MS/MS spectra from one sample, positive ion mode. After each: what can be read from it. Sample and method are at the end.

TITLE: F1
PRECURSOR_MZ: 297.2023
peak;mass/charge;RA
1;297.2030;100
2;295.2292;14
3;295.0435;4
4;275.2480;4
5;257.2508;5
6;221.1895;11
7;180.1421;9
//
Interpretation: Tentative composition C15H30NaO4+. This ion alone may not settle the call. RT 5.8 min.

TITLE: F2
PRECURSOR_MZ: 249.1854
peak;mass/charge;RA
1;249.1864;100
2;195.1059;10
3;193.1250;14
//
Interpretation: Tentative composition C16H25O2+. A better scan would help confirm this. RT 6.0 min.

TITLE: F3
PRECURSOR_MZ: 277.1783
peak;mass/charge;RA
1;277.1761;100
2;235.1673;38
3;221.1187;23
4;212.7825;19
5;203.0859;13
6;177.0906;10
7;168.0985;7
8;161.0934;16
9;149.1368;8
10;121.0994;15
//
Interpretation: Tentative composition C17H25O3+. RT 6.1 min.
Structure candidates for C17H24O3 [M+H]+, most likely first: COC(=O)C=C1C=C(C(C)(C)C)C(=O)C(C(C)(C)C)=C1: 0.11; other: 0.89
Assigned peaks: m/z 121.0994 C9H13+; m/z 177.0906 C11H13O2+; m/z 221.1187 C13H17O3+ loss of C4H8; m/z 235.1673 C15H23O2+ loss of C2H2O; m/z 277.1761 C17H25O3+ (precursor)

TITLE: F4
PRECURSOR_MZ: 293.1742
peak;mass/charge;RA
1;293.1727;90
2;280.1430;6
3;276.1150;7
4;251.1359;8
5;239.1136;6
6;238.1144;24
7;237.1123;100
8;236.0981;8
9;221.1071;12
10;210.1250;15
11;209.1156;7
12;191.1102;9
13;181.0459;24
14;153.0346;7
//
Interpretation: Tentative composition C17H25O4+. A better scan would help confirm this. RT 6.1 min.
Assigned peaks: m/z 209.1156 C12H17O3+ loss of C5H8O; m/z 237.1123 C13H17O4+ loss of C4H8; m/z 293.1727 C17H25O4+ (precursor)

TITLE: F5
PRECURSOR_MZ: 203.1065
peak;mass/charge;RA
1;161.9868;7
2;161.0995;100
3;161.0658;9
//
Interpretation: Tentative composition C13H15O2+. RT 6.1 min.

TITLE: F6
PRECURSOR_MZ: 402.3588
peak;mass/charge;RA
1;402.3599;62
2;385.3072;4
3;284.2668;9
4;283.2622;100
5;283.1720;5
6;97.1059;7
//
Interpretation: [M]+ of C23H48NO4; a weak lead is 2-hexadecanoyloxyethyl-bis(2-hydroxyethyl)-methylazanium, CCCCCCCCCCCCCCCC(=O)OCC[N+](C)(CCO)CCO or something close to it. A better scan would help confirm this. RT 6.2 min.
Structure candidates, most likely first: 2-hexadecanoyloxyethyl-bis(2-hydroxyethyl)-methylazanium, CCCCCCCCCCCCCCCC(=O)OCC[N+](C)(CCO)CCO as [M]+: 0.64; 2-[2-[2-(methylamino)ethoxy]ethoxy]ethyl hexadecanoate, CCCCCCCCCCCCCCCC(=O)OCCOCCOCCNC as [M+H]+: 0.03; other: 0.33
Assigned peaks: m/z 283.2622 C18H35O2+; m/z 402.3599 C23H48NO4+ (precursor)

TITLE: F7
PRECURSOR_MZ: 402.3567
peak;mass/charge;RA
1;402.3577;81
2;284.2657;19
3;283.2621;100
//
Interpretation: [M]+ of C23H48NO4; probably 2-hexadecanoyloxyethyl-bis(2-hydroxyethyl)-methylazanium, CCCCCCCCCCCCCCCC(=O)OCC[N+](C)(CCO)CCO or a near isomer. RT 6.3 min.
Structure candidates, most likely first: 2-hexadecanoyloxyethyl-bis(2-hydroxyethyl)-methylazanium, CCCCCCCCCCCCCCCC(=O)OCC[N+](C)(CCO)CCO as [M]+: 0.70; 2-[2-[2-(methylamino)ethoxy]ethoxy]ethyl hexadecanoate, CCCCCCCCCCCCCCCC(=O)OCCOCCOCCNC as [M+H]+: 0.03; other: 0.27
Assigned peaks: m/z 283.2621 C18H35O2+; m/z 402.3577 C23H48NO4+ (precursor)

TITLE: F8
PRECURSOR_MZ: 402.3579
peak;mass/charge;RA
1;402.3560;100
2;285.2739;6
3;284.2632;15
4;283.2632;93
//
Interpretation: Tentative composition C23H48NO4+. A better scan would help confirm this. RT 6.3 min.
Assigned peaks: m/z 283.2632 C18H35O2+; m/z 402.3560 C23H48NO4+ (precursor)

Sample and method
Source: Staphylococcus aureus
Instrument: maXis
Study design: Staphylococcus aureus isolates were obtained from patients with atopic dermatitis, from lesional and nonlesional skin sites. Extracts were analysed by LC-MS/MS to profile the metabolites of the isolates.
Clinical group: atopic dermatitis
Extract: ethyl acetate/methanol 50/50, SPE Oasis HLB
Material: bacterial isolate extract
Project: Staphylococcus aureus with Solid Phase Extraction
